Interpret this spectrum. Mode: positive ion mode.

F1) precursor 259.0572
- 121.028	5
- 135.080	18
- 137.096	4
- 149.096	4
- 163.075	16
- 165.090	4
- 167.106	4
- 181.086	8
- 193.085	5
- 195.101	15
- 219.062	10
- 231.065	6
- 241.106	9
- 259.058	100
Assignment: Tentative composition C12H12NaO5+. This ion alone may not settle the call. Retention time: 2.1 min.

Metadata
Instrument: Q Exactive
Sample: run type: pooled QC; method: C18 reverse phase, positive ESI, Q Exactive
Study: Chemical and Genetic Fungal Diversity
